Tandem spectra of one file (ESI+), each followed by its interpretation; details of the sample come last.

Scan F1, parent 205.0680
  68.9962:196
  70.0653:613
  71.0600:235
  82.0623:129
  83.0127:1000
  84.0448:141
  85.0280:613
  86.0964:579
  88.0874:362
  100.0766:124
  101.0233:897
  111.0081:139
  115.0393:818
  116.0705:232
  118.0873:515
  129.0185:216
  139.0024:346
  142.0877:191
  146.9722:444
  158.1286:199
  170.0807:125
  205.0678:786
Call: By mass alone: 84.0448 C4H6NO+, 71.0600 C3H7N2+, 70.0653 C4H8N+. Possible markers: 70.0653 (proline immonium). Formula: undetermined. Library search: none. Retention time: 29 s.

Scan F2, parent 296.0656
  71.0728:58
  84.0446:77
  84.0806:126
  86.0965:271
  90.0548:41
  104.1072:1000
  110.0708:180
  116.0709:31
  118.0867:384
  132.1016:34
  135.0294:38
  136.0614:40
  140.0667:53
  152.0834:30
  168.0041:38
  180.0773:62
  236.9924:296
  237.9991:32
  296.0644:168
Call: [M+K]+ of C8H20NO6P; best candidate, uncertain: Glycero-3-phosphocholine, C[N+](C)(C)CCOP(=O)([O-])OCC(O)CO. Confidence 0.58. Retention time: 31 s.
Peak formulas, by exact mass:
  84.0446 C4H6NO+
  84.0806 C5H10N+
  86.0965 C5H12N+
  90.0548 C3H8NO2+
  104.1072 C5H14NO+
  118.0867 C5H12NO2+
  236.9924 C5H11KO6P+ (loss of C3H9N)
  296.0644 C8H20KNO6P+ precursor
Candidates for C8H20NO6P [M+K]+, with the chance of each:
  Glycero-3-phosphocholine, C[N+](C)(C)CCOP(=O)([O-])OCC(O)CO (58%)
  not listed (42%)

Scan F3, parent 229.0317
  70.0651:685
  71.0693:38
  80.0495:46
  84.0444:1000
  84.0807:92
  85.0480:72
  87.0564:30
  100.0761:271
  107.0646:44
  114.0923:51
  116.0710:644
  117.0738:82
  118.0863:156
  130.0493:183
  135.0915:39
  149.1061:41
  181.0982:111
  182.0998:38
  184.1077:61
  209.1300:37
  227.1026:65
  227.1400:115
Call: Formula: undetermined. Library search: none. Retention time: 32 s.

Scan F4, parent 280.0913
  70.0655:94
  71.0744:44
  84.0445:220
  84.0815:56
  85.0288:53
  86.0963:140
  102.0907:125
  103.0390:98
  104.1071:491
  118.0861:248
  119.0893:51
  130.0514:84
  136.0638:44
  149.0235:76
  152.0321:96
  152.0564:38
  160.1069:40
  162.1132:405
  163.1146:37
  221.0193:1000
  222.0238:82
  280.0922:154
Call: [M+Na]+ of C8H20NO6P; best candidate, uncertain: Glycero-3-phosphocholine, C[N+](C)(C)CCOP(=O)([O-])OCC(O)CO. Confidence 0.63. Retention time: 33 s.
Peak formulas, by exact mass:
  70.0655 C4H8N+
  84.0445 C4H6NO+
  84.0815 C5H10N+
  85.0288 C4H5O2+
  86.0963 C5H12N+
  102.0907 C5H12NO+
  103.0390 C4H7O3+
  104.1071 C5H14NO+
  118.0861 C5H12NO2+
  162.1132 C7H16NO3+
  221.0193 C5H11NaO6P+ (loss of C3H9N)
  280.0922 C8H20NNaO6P+ precursor
Candidates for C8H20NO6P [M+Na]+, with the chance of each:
  Glycero-3-phosphocholine, C[N+](C)(C)CCOP(=O)([O-])OCC(O)CO (63%)
  beta-glycerylphosphocholine, C[N+](C)(C)CCOP(=O)([O-])OC(CO)CO (9%)
  not listed (28%)

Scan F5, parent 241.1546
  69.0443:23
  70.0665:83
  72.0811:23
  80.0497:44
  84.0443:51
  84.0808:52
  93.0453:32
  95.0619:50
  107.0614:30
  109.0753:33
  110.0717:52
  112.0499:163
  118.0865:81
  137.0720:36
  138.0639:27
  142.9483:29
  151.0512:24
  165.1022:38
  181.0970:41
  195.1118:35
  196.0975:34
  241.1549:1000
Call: Losses from the precursor: C2H7N to 196.0975. By mass alone: 118.0865 C5H12NO2+, 109.0753 C6H9N2+, 84.0808 C5H10N+, 84.0443 C4H6NO+, 80.0497 C5H6N+, 72.0811 C4H10N+, 69.0443 C3H5N2+. Possible markers: 84.0808 (lysine or pipecolate immonium), 84.0443 (glutamate or glutamine fragment). Formula: undetermined. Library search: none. Retention time: 33 s.

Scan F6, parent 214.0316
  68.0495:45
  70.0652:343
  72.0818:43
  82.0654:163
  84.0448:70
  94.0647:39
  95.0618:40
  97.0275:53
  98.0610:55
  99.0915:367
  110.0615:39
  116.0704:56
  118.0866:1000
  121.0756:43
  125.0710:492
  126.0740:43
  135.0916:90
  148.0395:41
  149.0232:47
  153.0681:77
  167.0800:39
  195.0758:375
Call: By mass alone: 84.0448 C4H6NO+. Formula: undetermined. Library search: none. Retention time: 35 s.

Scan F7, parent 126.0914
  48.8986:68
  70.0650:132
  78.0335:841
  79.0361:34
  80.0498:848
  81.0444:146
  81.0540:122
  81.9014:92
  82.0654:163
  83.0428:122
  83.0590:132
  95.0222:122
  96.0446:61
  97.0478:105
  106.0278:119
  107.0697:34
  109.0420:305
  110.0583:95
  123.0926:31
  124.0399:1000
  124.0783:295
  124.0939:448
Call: Likely formula C7H11NO ([M+H]+, ion C7H12NO+). Much of the strong signal is not assigned to this ion. Retention time: 36 s.

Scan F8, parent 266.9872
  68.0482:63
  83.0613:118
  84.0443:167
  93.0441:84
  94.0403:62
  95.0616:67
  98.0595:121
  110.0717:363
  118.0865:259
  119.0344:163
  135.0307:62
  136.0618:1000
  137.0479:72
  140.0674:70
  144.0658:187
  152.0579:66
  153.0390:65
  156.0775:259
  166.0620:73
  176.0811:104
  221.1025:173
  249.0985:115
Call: Formula: undetermined. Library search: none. Retention time: 36 s.

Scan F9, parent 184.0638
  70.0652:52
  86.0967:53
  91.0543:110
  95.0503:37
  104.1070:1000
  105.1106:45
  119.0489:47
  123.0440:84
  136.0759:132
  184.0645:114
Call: Likely formula C5H13NO4S ([M+H]+, ion C5H14NO4S+). Confidence 0.78. Retention time: 39 s.
Peak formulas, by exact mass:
  70.0652 C4H8N+
  86.0967 C5H12N+ (loss of H2O4S)
  104.1070 C5H14NO+ (loss of SO3)
  184.0645 C5H14NO4S+ precursor
Candidates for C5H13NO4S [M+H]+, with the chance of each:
  choline sulfate, C[N+](C)(C)CCOS(=O)(=O)[O-] (43%)
  not listed (57%)

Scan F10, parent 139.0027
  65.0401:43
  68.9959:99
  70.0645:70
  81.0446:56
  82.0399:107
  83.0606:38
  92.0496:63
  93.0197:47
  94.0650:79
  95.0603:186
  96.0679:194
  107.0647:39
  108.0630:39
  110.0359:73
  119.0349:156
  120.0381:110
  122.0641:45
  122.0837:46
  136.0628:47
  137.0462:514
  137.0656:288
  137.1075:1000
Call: Ion formula probably C6H3O4+. A better scan would help confirm this. Much of the strong signal is not assigned to this ion. Retention time: 43 s.

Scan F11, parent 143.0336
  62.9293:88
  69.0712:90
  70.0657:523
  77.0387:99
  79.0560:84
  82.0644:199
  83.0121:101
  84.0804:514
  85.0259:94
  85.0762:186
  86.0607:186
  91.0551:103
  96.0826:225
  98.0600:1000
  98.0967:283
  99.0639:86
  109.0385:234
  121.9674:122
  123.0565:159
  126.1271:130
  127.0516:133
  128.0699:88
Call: Losses from the precursor: C2H4O2 to 83.0121. By mass alone: 83.0121 C4H3O2+, 77.0387 C6H5+. Formula: undetermined. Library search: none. Retention time: 45 s.

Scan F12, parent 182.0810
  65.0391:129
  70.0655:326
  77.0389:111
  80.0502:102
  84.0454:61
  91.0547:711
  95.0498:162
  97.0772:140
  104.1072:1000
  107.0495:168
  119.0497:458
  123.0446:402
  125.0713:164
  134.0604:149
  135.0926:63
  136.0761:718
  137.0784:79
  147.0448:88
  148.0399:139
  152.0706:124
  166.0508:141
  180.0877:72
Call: The ion is C9H12NO3+. Confidence 1.00. Retention time: 46 s.
Peak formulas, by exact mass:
  65.0391 C5H5+
  70.0655 C4H8N+
  77.0389 C6H5+
  80.0502 C5H6N+
  84.0454 C4H6NO+ (loss of C5H6O2)
  91.0547 C7H7+ (loss of C2H5NO3)
  95.0498 C6H7O+ (loss of C3H5NO2)
  107.0495 C7H7O+ (loss of C2H5NO2)
  119.0497 C8H7O+ (loss of CH5NO2)
  123.0446 C7H7O2+ (loss of C2H5NO)
  134.0604 C8H8NO+ (loss of CH4O2)
  136.0761 C8H10NO+ (loss of CH2O2)
  147.0448 C9H7O2+ (loss of H2O + NH3)
  148.0399 C8H6NO2+ (loss of CH6O)
  152.0706 C8H10NO2+ (loss of CH2O)
  166.0508 C8H8NO3+ (loss of CH4)

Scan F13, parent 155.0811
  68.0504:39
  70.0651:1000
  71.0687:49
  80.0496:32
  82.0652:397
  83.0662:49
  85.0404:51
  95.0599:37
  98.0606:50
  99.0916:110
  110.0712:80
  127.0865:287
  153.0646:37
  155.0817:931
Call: [M+H]+ of C7H10N2O2; probably Cyclo-prolylglycine, O=C1NCC(=O)N2CCCC12 or a near isomer. Class: Carboxylic acids and derivatives. Confidence 0.88. Retention time: 47 s.
Peak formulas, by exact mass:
  70.0651 C4H8N+ (loss of C3H3NO2)
  82.0652 C5H8N+ (loss of C2H3NO2)
  85.0404 C3H5N2O+ (loss of C4H6O)
  98.0606 C5H8NO+ (loss of C2H3NO)
  99.0916 C5H11N2+ (loss of C2O2)
  127.0865 C6H11N2O+ (loss of CO)
  155.0817 C7H11N2O2+ precursor
Candidates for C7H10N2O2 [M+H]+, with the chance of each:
  Cyclo-prolylglycine, O=C1NCC(=O)N2CCCC12 (88%)
  not listed (12%)

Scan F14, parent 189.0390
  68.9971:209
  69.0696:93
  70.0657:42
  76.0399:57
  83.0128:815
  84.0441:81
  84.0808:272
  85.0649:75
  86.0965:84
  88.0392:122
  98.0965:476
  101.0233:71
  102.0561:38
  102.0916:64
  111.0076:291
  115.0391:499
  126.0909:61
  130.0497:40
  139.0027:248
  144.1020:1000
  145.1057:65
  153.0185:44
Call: Losses from the precursor: C2H2O3 to 115.0391. By mass alone: 115.0391 C5H7O3+, 111.0076 C5H3O3+, 101.0233 C4H5O3+, 84.0441 C4H6NO+, 83.0128 C4H3O2+. Formula: undetermined. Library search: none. Retention time: 48 s.

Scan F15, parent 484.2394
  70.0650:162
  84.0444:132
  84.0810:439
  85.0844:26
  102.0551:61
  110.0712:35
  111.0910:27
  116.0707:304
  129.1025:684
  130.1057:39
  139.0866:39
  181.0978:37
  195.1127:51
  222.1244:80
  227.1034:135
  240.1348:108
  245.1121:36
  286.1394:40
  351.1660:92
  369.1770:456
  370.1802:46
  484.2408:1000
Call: Likely formula C21H33N5O8 ([M+H]+, ion C21H34N5O8+). Confidence 0.84. Retention time: 51 s.
Peak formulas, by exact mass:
  70.0650 C4H8N+
  84.0444 C4H6NO+
  84.0810 C5H10N+
  102.0551 C4H8NO2+
  110.0712 C5H8N3+
  116.0707 C5H10NO2+
  129.1025 C6H13N2O+
  139.0866 C7H11N2O+
  181.0978 C9H13N2O2+
  195.1127 C10H15N2O2+
  222.1244 C11H16N3O2+
  227.1034 C10H15N2O4+
  240.1348 C11H18N3O3+
  286.1394 C12H20N3O5+
  351.1660 C16H23N4O5+
  369.1770 C16H25N4O6+
  484.2408 C21H34N5O8+ precursor
Candidates, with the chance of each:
  NCCCCC(NC(=O)C1CCC(=O)N1)C(=O)NC(CCC(=O)O)C(=O)N1CCCC1C(=O)O as [M+H]+ (in silico) (7%)
  NCCCCC(NC(=O)C(N)CCC(=O)O)C(=O)NC(CCC(=O)O)C(=O)N1CCCC1C(=O)O as [M+H-H2O]+ (in silico) (5%)
  not listed (88%)

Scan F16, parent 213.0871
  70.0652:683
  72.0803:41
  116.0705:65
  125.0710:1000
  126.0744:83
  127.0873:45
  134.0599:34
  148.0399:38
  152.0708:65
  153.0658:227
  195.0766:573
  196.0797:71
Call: [M+H]+ of C9H12N2O4; a weak lead is O=C(O)CC1NC(=O)C2CCCN2C1=O or something close to it. Confidence 0.54. Retention time: 51 s.
Peak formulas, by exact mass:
  70.0652 C4H8N+
  72.0803 C4H10N+
  116.0705 C5H10NO2+ (loss of C4H3NO2)
  125.0710 C6H9N2O+ (loss of C3H4O3)
  127.0873 C6H11N2O+ (loss of C3H2O3)
  152.0708 C8H10NO2+ (loss of CH3NO2)
  153.0658 C7H9N2O2+ (loss of C2H4O2)
  195.0766 C9H11N2O3+ (loss of H2O)
Candidates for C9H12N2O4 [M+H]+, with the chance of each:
  O=C(O)CC1NC(=O)C2CCCN2C1=O (54%)
  not listed (46%)

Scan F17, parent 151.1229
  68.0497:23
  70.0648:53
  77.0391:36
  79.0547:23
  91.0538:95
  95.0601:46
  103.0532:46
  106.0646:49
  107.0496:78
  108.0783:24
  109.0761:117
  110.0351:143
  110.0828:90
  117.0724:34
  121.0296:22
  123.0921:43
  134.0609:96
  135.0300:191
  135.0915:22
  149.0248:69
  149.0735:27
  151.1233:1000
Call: Ion formula probably C9H15N2+. Retention time: 54 s.

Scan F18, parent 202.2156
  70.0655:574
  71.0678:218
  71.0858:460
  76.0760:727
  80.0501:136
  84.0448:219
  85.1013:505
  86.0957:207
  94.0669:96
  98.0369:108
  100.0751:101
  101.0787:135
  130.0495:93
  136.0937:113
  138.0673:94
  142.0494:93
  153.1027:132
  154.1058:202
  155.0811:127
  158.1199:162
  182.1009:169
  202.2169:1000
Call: Likely formula C12H27NO ([M+H]+, ion C12H28NO+). Retention time: 58 s.

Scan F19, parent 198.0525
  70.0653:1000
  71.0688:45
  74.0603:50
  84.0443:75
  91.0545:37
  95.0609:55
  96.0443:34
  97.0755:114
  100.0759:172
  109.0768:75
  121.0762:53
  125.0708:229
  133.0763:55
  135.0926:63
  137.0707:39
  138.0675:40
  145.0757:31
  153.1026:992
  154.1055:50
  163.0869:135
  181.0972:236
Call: Losses from the precursor: H3PO4 to 100.0759. By mass alone: 121.0762 C7H9N2+, 95.0609 C5H7N2+, 84.0443 C4H6NO+, 74.0603 C3H8NO+, 70.0653 C4H8N+. Possible markers: 70.0653 (proline immonium). Formula: undetermined. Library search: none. Retention time: 59 s.

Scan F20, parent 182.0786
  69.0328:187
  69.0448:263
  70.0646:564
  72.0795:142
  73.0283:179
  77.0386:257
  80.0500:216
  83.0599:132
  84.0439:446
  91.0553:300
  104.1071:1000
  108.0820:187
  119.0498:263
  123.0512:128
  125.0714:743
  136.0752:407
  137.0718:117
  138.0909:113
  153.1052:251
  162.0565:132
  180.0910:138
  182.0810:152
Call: By mass alone: 125.0714 C6H9N2O+, 84.0439 C4H6NO+, 73.0283 C3H5O2+, 70.0646 C4H8N+. Possible markers: 84.0439 (glutamate or glutamine fragment), 70.0646 (proline immonium). Formula: undetermined. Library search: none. Retention time: 69 s.

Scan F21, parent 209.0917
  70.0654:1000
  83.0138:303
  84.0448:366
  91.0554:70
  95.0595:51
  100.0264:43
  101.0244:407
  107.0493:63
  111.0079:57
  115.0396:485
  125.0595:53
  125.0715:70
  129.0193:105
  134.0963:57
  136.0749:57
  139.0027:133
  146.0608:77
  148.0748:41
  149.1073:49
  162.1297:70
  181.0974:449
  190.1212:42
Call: Likely formula C10H12N2O3 ([M+H]+, ion C10H13N2O3+). Confidence 0.82. Retention time: 71 s.
Peak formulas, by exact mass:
  70.0654 C4H8N+
  83.0138 C4H3O2+
  84.0448 C4H6NO+
  95.0595 C5H7N2+
  101.0244 C4H5O3+
  107.0493 C7H7O+
  111.0079 C5H3O3+ (loss of C5H10N2)
  115.0396 C5H7O3+ (loss of C5H6N2)
  125.0595 C7H9O2+ (loss of C3H4N2O)
  125.0715 C6H9N2O+ (loss of C4H4O2)
  134.0963 C9H12N+ (loss of CHNO3)
  136.0749 C8H10NO+ (loss of C2H3NO2)
  146.0608 C9H8NO+ (loss of CH5NO2)
  148.0748 C9H10NO+ (loss of CH3NO2)
  181.0974 C9H13N2O2+ (loss of CO)

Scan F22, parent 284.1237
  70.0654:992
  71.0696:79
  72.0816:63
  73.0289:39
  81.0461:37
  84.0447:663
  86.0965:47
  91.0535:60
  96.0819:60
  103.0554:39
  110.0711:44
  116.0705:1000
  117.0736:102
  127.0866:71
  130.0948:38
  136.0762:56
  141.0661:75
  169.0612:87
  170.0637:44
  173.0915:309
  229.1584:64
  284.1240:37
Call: Likely formula C12H17N3O5 ([M+H]+, ion C12H18N3O5+). Confidence 0.85. Retention time: 73 s.
Peak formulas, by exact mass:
  70.0654 C4H8N+
  72.0816 C4H10N+
  84.0447 C4H6NO+
  86.0965 C5H12N+
  91.0535 C7H7+
  110.0711 C5H8N3+
  116.0705 C5H10NO2+
  127.0866 C6H11N2O+
  136.0762 C8H10NO+
  141.0661 C6H9N2O2+
  169.0612 C7H9N2O3+
  173.0915 C7H13N2O3+
  284.1240 C12H18N3O5+ precursor
Candidates, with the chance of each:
  O=C1CCC(C(=O)NCC(=O)N2CCCC2C(=O)O)N1 as [M+H]+ (52%)
  Glu-Gly-Pro, NC(CCC(=O)O)C(=O)NCC(=O)N1CCCC1C(=O)O as [M+H-H2O]+ (4%)
  not listed (44%)

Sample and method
Organism or sample type: Penicillium citrinum
Mass spectrometer: impact II
Preparation in this study: Fungal extracts analyzed on a Bruker Impact II QTOF mass spectrometer.
Run details: material: fungal extract
Project: Set of Amazonian fungal strains part 3
MassIVE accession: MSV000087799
